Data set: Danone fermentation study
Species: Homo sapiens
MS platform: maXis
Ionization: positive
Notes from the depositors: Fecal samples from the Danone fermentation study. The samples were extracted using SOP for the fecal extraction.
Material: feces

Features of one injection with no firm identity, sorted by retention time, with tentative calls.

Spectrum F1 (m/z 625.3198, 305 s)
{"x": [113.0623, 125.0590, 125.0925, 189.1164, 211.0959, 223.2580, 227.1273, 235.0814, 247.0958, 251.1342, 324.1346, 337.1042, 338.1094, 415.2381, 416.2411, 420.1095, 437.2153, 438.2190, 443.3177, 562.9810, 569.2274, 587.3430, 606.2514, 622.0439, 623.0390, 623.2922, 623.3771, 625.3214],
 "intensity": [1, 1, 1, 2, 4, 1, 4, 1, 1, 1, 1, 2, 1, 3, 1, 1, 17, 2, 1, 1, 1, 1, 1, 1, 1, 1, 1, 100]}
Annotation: Tentative composition C30H50NaO12+.
Annotated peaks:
- 125.0590 C7H9O2+
- 125.0925 C6H14NaO+
- 211.0959 C11H15O4+
- 227.1273 C12H19O4+
- 235.0814 C9H15O7+
- 247.0958 C14H15O4+
- 625.3214 precursor
Structure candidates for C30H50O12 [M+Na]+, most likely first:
- CC(CC(=O)O)OC1OC(COC(=O)C(C)(C)C)C(OC(=O)C(C)(C)C)C(OC(=O)C(C)(C)C)C1OC(=O)C(C)(C)C: 0.18
- CCC(OC1OC(COC(=O)C(C)(C)C)C(OC(=O)C(C)(C)C)C(OC(=O)C(C)(C)C)C1OC(=O)C(C)(C)C)C(=O)O: 0.03
- none of these: 0.79

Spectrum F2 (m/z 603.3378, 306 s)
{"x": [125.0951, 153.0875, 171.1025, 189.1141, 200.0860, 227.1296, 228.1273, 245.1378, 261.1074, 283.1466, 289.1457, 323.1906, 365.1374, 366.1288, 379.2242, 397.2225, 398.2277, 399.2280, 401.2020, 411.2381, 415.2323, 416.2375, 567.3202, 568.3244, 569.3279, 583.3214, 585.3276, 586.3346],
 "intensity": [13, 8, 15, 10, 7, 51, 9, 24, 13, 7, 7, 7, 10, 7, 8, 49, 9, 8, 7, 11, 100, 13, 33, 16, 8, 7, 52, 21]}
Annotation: Tentative composition C30H51O12+.
Annotated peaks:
- 125.0951 C8H13O+
- 245.1378 C12H21O5+
- 283.1466 C22H19+
- 397.2225 C21H33O7+
- 401.2020 C16H33O11+
- 411.2381 C22H35O7+
- 415.2323 C21H35O8+
- 585.3276 C30H49O11+ (H2O lost)
- 586.3346 C30H50O11+•

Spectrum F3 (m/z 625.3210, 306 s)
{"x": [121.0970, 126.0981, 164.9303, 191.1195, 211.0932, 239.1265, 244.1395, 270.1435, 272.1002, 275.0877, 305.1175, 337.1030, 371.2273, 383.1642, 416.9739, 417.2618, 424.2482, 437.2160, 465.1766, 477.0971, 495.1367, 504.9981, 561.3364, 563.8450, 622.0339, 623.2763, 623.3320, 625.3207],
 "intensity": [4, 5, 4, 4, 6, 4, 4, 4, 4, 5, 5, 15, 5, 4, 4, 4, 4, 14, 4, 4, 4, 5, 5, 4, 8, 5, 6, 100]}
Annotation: Tentative composition C30H50NaO12+. A better scan would help confirm this.

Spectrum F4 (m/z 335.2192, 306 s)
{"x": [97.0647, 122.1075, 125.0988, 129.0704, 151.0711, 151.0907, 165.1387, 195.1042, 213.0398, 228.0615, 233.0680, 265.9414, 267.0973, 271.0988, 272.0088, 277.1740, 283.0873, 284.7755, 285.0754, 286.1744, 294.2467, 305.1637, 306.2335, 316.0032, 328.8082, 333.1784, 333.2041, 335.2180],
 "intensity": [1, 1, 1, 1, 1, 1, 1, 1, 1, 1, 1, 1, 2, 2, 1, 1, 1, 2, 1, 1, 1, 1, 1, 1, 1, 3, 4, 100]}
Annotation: Tentative composition C18H32NaO4+.

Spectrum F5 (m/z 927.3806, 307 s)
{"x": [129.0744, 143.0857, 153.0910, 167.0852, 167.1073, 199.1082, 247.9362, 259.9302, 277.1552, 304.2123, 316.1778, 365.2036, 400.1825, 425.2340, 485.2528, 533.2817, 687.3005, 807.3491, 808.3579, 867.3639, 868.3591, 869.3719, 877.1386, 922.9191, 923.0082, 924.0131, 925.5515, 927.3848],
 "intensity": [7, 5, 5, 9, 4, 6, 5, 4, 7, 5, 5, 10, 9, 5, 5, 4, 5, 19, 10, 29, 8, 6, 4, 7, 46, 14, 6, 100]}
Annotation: Fragments with one fitting formula: 167.1073 C10H15O2+, 143.0857 C11H11+. No confident formula. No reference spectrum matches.

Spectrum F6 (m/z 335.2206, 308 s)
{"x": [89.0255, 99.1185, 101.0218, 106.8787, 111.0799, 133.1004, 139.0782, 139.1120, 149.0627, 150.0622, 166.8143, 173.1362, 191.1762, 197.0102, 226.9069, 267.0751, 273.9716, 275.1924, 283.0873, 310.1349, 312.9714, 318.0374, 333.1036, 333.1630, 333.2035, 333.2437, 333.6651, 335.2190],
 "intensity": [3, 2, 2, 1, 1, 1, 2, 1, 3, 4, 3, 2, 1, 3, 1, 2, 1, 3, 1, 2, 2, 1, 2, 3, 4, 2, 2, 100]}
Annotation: Tentative composition C18H32NaO4+. A better scan would help confirm this.

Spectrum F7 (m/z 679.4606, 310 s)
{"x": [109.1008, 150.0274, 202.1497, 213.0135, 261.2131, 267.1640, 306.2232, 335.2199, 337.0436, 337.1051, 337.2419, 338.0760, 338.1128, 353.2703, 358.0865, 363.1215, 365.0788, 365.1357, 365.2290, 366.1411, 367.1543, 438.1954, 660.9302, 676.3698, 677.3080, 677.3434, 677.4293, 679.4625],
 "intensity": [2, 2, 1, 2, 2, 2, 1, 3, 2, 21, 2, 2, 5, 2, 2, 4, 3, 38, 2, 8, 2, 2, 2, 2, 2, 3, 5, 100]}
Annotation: Tentative composition C33H68NaO12+. Another ion of the same compound would help confirm this.

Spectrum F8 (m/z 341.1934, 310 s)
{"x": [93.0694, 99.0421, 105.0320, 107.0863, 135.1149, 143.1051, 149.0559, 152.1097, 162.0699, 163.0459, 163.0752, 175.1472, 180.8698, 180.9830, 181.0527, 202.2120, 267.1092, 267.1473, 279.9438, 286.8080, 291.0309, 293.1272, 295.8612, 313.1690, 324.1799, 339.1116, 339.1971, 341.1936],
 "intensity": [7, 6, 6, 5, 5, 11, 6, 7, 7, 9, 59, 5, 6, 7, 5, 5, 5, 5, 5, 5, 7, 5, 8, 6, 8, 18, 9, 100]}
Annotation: Tentative composition C18H29O6+. A better scan would help confirm this.

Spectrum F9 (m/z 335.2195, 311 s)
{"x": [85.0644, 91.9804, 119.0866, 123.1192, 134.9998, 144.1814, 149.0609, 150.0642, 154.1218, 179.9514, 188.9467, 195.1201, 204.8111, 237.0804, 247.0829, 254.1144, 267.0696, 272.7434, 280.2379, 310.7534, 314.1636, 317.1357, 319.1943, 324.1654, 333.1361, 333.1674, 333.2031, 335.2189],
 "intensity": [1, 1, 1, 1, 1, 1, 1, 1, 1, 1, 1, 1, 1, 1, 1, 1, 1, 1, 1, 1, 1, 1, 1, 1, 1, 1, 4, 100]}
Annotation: Tentative composition C18H32NaO4+.

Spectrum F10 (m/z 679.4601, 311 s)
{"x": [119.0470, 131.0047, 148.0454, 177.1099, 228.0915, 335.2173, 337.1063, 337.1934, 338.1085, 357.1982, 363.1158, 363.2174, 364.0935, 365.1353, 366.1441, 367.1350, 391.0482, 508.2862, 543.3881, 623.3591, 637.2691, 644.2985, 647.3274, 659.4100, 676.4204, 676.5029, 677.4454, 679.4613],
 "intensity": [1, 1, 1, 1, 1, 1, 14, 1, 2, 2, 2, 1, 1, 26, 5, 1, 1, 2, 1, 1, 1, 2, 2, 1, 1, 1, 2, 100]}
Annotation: Tentative composition C33H68NaO12+. Another ion of the same compound would help confirm this.

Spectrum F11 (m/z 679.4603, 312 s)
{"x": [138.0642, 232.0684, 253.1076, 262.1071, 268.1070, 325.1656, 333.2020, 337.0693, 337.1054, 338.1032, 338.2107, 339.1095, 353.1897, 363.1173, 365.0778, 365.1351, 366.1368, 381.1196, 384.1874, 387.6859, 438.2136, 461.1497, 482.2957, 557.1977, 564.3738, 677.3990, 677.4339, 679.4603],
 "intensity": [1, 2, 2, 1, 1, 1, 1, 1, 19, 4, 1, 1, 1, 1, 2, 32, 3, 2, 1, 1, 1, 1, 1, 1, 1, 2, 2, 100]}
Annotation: Tentative composition C33H68NaO12+. Another ion of the same compound would help confirm this.

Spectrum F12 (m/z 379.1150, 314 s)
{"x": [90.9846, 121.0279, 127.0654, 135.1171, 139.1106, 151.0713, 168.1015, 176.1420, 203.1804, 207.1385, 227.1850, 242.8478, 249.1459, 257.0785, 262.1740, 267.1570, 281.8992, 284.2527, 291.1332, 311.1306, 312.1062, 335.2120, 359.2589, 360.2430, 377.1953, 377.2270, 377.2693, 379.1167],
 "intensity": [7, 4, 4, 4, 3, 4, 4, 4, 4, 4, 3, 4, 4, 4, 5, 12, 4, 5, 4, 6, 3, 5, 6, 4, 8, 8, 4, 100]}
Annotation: Tentative composition C20H20NaO6+. A better scan would help confirm this.

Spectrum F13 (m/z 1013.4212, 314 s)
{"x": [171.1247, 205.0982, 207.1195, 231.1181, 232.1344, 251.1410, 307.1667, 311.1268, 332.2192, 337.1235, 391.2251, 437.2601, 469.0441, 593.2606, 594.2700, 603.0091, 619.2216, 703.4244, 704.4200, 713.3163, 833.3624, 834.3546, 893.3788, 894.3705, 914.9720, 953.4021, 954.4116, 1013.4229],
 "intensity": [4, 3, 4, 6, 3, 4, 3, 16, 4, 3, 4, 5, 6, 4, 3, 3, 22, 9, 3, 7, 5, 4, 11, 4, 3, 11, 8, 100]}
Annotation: Tentative composition C46H70NaO23+. A better scan would help confirm this.
Annotated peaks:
- 251.1410 C16H20NaO+
- 307.1667 C19H24NaO2+
- 593.2606 C30H41O12+
- 603.0091 C19H16NaO21+
- 834.3546 C38H58O20+•
- 954.4116 C46H66O21+•
- 1013.4229 precursor

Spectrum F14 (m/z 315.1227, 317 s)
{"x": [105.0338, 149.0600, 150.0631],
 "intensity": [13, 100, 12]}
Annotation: [M+H]+ of C18H18O5; best candidate, uncertain: Diethylene glycol dibenzoate, O=C(OCCOCCOC(=O)c1ccccc1)c1ccccc1.
Annotated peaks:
- 105.0338 C7H5O+
- 149.0600 C9H9O2+
Structure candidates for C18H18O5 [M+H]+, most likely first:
- Diethylene glycol dibenzoate, O=C(OCCOCCOC(=O)c1ccccc1)c1ccccc1: 0.62
- none of these: 0.38

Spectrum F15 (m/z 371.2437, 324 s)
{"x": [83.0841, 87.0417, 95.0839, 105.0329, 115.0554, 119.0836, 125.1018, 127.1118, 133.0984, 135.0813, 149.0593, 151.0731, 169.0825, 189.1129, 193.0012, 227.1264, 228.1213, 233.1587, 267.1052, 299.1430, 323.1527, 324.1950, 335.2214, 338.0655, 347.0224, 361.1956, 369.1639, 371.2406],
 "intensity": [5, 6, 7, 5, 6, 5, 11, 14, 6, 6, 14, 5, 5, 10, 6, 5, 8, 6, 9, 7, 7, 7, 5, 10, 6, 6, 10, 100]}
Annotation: Tentative composition C20H35O6+. A better scan would help confirm this.

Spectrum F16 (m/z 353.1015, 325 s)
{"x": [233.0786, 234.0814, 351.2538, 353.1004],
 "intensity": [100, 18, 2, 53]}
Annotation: Tentative composition C18H18NaO6+. A better scan would help confirm this.
Annotated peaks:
- 233.0786 C11H14NaO4+
- 353.1004 precursor

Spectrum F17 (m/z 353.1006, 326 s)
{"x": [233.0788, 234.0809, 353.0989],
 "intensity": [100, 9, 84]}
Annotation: Ion C18H18NaO6+, likely [M+Na]+ of C18H18O6; structure open.
Annotated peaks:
- 233.0788 C11H14NaO4+
- 353.0989 precursor
Structure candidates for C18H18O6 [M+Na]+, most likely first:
- O=C(OCCOCCOC(=O)c1ccccc1O)c1ccccc1 (in silico): 0.22
- none of these: 0.78

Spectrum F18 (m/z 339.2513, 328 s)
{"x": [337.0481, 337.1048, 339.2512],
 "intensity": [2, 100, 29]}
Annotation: Tentative composition C18H36NaO4+. Some main peaks are unassigned, so the spectrum may be mixed.

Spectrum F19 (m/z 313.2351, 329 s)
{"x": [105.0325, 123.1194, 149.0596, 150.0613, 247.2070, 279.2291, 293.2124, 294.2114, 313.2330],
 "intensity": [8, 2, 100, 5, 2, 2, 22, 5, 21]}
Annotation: Tentative composition C18H33O4+. A better scan would help confirm this.
Annotated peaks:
- 105.0325 C7H5O+
- 149.0596 C9H9O2+
